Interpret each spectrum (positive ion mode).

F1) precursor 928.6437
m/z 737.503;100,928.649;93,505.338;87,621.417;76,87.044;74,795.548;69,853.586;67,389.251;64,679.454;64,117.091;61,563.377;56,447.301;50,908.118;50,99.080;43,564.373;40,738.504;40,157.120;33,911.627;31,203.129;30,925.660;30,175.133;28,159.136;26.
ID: Fragments with one fitting formula: 99.080 C6H11O+, 87.044 C4H7O2+. tR 9.6 min.

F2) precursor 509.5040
m/z 509.501;100 "precursor",282.280;93 "C18H36NO+",254.248;82 "C16H32NO+",142.938;38,299.308;14,281.298;14,271.273;13 "C16H35N2O+",300.311;12,255.255;11,283.295;11,178.957;7,327.339;7,226.217;7 "C14H28NO+",272.276;7,253.265;6,284.281;6,341.078;5,490.721;5,217.162;5,176.160;5,215.172;5,208.913;4.
ID: Tentatively N-[2-(tetradecanoylamino)ethyl]hexadecanamide, CCCCCCCCCCCCCCCC(=O)NCCNC(=O)CCCCCCCCCCCCC or a related isomer (C32H64N2O2, [M+H]+). tR 9.7 min.
Structure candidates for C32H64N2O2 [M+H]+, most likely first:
- N-[2-(tetradecanoylamino)ethyl]hexadecanamide, CCCCCCCCCCCCCCCC(=O)NCCNC(=O)CCCCCCCCCCCCC, p=59%
- none of these, p=41%

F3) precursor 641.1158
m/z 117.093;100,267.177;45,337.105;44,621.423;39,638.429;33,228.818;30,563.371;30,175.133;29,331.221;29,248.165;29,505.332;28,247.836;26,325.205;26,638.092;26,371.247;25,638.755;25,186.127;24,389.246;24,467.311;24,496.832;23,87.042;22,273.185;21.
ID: Ion formula probably C30H25O16+. A better scan would help confirm this. Much of the strong signal is not assigned to this ion. tR 9.7 min.

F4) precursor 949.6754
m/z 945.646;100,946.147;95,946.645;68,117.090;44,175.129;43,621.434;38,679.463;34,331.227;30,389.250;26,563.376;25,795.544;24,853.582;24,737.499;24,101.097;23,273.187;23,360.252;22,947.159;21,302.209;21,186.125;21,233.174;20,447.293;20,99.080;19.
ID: Fragments with one fitting formula: 101.097 C6H13O+. tR 9.7 min.

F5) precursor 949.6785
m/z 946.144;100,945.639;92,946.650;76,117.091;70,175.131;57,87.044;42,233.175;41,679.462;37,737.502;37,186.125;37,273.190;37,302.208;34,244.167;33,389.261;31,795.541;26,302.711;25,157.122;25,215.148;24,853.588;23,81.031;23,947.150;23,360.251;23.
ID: Fragments with one fitting formula: 87.044 C4H7O2+. tR 9.7 min.

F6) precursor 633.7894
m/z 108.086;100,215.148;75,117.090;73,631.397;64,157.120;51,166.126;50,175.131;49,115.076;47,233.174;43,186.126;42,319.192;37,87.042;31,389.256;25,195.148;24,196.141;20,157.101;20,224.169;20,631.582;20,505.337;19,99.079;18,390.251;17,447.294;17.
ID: Fragments with one fitting formula: 157.101 C12H13+, 115.076 C6H11O2+. tR 9.7 min.

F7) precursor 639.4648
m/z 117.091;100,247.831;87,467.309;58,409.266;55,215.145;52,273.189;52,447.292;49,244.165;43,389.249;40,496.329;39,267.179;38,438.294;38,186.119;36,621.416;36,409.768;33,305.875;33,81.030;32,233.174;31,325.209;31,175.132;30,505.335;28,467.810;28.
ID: Fragments with one fitting formula: 117.091 C6H13O2+. tR 9.8 min.

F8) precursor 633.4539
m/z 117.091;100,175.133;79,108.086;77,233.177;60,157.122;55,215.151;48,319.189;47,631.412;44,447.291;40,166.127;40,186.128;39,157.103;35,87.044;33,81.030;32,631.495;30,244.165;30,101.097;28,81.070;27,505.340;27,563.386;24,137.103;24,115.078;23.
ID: Fragments with one fitting formula: 157.122 C9H17O2+, 117.091 C6H13O2+, 101.097 C6H13O+, 87.044 C4H7O2+, 81.070 C6H9+. tR 9.8 min.

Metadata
Source: Homo sapiens
Mass spectrometer: maXis
Preparation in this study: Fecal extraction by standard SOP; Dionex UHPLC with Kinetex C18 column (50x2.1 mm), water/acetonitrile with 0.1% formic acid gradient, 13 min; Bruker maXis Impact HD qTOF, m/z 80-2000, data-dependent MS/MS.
Material: feces
Title: Danone fermentation study
Repository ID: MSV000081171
